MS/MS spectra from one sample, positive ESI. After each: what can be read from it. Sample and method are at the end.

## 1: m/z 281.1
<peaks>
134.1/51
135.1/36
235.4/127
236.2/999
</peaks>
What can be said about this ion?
Ion formula probably C14H21N2O4+. This spectrum alone may not be enough to confirm it. tR 16.0 min. Collision energy 35.

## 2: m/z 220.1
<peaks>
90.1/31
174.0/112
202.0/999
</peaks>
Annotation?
Ion formula probably C8H14NO6+. This spectrum alone may not be enough to confirm it. tR 16.0 min. Collision energy 35.

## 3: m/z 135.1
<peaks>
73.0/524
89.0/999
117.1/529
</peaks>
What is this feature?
Ion formula probably C6H15O3+. This spectrum alone may not be enough to confirm it. tR 16.4 min. Collision energy 35.

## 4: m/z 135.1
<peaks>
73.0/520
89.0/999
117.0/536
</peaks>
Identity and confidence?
Ion formula probably C6H15O3+. This spectrum alone may not be enough to confirm it. tR 16.3 min. Collision energy 35.

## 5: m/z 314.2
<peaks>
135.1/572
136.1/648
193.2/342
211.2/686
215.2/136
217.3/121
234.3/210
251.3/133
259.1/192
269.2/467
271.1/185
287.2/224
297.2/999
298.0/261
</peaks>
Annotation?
Ion formula probably C12H28NO8+. This spectrum alone may not be enough to confirm it. tR 16.4 min. Collision energy 35.

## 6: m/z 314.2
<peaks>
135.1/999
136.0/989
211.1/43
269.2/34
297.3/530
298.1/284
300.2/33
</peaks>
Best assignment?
Ion formula probably C12H28NO8+. This spectrum alone may not be enough to confirm it. tR 16.3 min. Collision energy 35.

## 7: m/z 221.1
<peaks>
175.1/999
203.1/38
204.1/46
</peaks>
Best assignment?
Ion formula probably C11H13N2O3+. This spectrum alone may not be enough to confirm it. tR 16.0 min. Collision energy 35.

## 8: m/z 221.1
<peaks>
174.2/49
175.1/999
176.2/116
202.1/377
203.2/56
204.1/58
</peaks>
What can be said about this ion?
Ion formula probably C11H13N2O3+. This spectrum alone may not be enough to confirm it. tR 16.0 min. Collision energy 35.

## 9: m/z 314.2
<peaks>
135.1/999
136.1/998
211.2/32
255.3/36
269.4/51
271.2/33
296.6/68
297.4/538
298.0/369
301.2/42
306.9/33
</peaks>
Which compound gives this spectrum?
Ion formula probably C12H28NO8+. This spectrum alone may not be enough to confirm it. tR 16.4 min. Collision energy 35.

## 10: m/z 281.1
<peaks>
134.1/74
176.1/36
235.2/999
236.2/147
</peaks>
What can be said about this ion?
Ion formula probably C14H21N2O4+. This spectrum alone may not be enough to confirm it. tR 16.0 min. Collision energy 35.

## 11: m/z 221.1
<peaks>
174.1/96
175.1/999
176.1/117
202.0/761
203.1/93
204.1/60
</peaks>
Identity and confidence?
Ion formula probably C11H13N2O3+. This spectrum alone may not be enough to confirm it. tR 16.1 min. Collision energy 35.

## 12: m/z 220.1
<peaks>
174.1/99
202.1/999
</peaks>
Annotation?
Ion formula probably C8H14NO6+. This spectrum alone may not be enough to confirm it. tR 16.1 min. Collision energy 35.

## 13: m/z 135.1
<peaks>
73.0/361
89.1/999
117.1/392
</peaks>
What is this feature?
Ion formula probably C6H15O3+. This spectrum alone may not be enough to confirm it. tR 16.4 min. Collision energy 35.

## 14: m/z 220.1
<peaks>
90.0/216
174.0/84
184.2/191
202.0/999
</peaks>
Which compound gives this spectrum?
Ion formula probably C9H18NO5+. This spectrum alone may not be enough to confirm it. tR 16.0 min. Collision energy 35.

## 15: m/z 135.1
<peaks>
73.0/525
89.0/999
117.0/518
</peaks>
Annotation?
Ion formula probably C6H15O3+. This spectrum alone may not be enough to confirm it. tR 16.3 min. Collision energy 35.

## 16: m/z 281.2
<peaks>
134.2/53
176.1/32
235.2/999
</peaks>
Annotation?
Ion formula probably C14H21N2O4+. This spectrum alone may not be enough to confirm it. tR 16.1 min. Collision energy 35.

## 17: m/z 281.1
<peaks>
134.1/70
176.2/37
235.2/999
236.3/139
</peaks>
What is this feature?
Ion formula probably C14H21N2O4+. This spectrum alone may not be enough to confirm it. tR 16.0 min. Collision energy 35.

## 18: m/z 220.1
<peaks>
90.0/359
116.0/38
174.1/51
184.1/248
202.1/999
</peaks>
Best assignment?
Ion formula probably C9H18NO5+. This spectrum alone may not be enough to confirm it. tR 15.9 min. Collision energy 35.

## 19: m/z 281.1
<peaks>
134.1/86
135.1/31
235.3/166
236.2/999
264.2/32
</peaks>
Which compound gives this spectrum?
Ion formula probably C14H21N2O4+. This spectrum alone may not be enough to confirm it. tR 16.0 min. Collision energy 35.

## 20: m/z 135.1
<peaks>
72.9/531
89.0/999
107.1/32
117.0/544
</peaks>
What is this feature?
Ion formula probably C6H15O3+. This spectrum alone may not be enough to confirm it. tR 16.4 min. Collision energy 35.

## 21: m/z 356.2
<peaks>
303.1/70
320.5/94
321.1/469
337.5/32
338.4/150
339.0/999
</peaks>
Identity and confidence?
Ion formula probably C13H26NO10+. This spectrum alone may not be enough to confirm it. tR 16.3 min. Collision energy 35.

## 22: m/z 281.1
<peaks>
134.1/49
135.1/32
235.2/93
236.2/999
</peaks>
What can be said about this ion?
Ion formula probably C14H21N2O4+. This spectrum alone may not be enough to confirm it. tR 16.0 min. Collision energy 35.

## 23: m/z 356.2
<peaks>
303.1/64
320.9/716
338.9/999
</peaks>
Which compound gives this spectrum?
Ion formula probably C13H26NO10+. This spectrum alone may not be enough to confirm it. tR 16.2 min. Collision energy 35.

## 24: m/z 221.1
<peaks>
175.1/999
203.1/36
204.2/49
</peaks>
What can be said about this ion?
Ion formula probably C11H13N2O3+. This spectrum alone may not be enough to confirm it. tR 16.0 min. Collision energy 35.

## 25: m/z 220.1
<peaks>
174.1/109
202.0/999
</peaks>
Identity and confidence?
Ion formula probably C8H14NO6+. This spectrum alone may not be enough to confirm it. tR 16.2 min. Collision energy 35.

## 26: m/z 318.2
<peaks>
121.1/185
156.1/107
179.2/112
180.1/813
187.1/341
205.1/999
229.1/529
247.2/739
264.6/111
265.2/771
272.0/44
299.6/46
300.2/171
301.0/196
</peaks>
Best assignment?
Ion formula probably C14H24NO7+. This spectrum alone may not be enough to confirm it. tR 16.2 min. Collision energy 35.

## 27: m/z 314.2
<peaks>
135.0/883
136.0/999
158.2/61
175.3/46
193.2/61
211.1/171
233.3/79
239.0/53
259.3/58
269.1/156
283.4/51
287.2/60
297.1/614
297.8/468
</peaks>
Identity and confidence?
Ion formula probably C12H28NO8+. This spectrum alone may not be enough to confirm it. tR 16.4 min. Collision energy 35.

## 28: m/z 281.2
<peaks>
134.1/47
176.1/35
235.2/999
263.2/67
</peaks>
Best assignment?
Ion formula probably C14H21N2O4+. This spectrum alone may not be enough to confirm it. tR 16.1 min. Collision energy 35.

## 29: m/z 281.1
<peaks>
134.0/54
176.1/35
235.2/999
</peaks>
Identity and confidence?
Ion formula probably C14H21N2O4+. This spectrum alone may not be enough to confirm it. tR 16.0 min. Collision energy 35.

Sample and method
Listed for the study as a whole: Medicago truncatula, blank sample
Instrument: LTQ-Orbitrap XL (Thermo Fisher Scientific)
Run details: organism: Medicago truncatula; tissue: shoot; treatment: Unlabeled; cultivar: Jemalong A17
Data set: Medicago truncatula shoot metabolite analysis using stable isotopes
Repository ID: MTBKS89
